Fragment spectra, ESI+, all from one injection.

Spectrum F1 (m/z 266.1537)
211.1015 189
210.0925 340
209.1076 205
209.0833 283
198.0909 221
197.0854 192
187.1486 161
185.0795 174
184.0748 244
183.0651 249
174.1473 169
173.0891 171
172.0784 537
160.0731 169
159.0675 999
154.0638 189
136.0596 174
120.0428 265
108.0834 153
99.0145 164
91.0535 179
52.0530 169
C18H20NO+; most likely C18H19NO as [M+H]+. No structure assigned. Some main peaks are unassigned, so the spectrum may be mixed. Retention 340 s.

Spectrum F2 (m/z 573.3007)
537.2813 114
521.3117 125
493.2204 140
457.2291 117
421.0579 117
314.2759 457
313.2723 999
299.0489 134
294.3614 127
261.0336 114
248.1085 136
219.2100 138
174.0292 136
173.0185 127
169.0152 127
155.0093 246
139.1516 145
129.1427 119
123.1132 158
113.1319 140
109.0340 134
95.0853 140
A weak lead: LPI 16:0, C25H49O12P, [M+H]+. (p = 0.57). Retention 386 s.
Peaks:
  537.2813 C25H46O10P+ loss of 2 H2O
  493.2204 C22H38O10P+ loss of C3H12O2
  313.2723 C19H37O3+
  219.2100 C16H27+
  155.0093 C3H8O5P+
  113.1319 C8H17+
  95.0853 C7H11+

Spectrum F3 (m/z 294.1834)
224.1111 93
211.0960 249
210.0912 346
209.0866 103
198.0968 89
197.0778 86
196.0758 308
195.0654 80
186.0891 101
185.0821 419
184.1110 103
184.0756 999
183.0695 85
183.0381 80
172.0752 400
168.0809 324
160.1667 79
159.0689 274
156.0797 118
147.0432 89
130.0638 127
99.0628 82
Formula candidates: C20H24NO+ (67% of fragment height). Top candidate: [M+H]+ of C20H23NO. If C20H24NO+: fragments: 210.0912 C14H12NO+, 196.0758 C13H10NO+, 184.1110 C13H14N+, 184.0756 C12H10NO+, 172.0752 C11H10NO+, 168.0809 C12H10N+, 156.0797 C11H10N+, 130.0638 C9H8N+. Retention 396 s.

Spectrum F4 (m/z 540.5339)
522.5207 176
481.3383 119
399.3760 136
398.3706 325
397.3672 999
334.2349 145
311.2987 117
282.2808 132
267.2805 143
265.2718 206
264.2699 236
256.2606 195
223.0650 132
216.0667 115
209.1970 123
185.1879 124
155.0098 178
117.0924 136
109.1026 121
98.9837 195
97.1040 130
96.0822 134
Ion formula probably C34H70NO3+. Some main peaks are unassigned, so the spectrum may be mixed. Retention 530 s.

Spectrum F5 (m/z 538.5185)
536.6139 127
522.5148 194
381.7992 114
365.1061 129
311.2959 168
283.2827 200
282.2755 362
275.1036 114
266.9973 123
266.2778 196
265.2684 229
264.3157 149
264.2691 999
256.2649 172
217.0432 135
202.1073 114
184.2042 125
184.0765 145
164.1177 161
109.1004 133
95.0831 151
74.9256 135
Probably Cer 34:1;O2, C34H67NO3, as [M+H]+. Some main peaks are unassigned, so the spectrum may be mixed. Retention 566 s.

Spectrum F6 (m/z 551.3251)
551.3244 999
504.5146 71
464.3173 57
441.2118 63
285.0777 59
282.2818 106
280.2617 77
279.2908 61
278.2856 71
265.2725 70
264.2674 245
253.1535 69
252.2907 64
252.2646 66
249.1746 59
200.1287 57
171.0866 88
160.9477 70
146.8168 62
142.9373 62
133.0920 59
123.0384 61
Low-mass fragments fit 171.0866 C6H11N4O2+. Retention 585 s.

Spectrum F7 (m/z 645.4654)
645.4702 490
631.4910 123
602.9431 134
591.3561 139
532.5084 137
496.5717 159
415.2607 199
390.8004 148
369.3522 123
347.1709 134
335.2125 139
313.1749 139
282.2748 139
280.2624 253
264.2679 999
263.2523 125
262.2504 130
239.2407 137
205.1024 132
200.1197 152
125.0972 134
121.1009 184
Low-mass fragments fit 125.0972 C8H13O+, 121.1009 C9H13+. Retention 638 s.

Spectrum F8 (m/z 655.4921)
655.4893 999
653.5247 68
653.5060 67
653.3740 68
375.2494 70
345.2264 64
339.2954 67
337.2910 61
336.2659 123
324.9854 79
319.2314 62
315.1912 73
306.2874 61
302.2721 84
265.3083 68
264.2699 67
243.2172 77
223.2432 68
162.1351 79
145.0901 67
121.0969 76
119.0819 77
Ion formula probably C39H68NaO6+. This spectrum alone may not be enough to confirm it. Retention 674 s.

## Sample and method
Organism listed for the study: Homo sapiens
MS platform: maXis
Preparation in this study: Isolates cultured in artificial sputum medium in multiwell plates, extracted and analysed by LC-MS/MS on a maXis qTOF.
Medium: artificial sputum medium
Material: culture
Title: CF Strains ASM Media
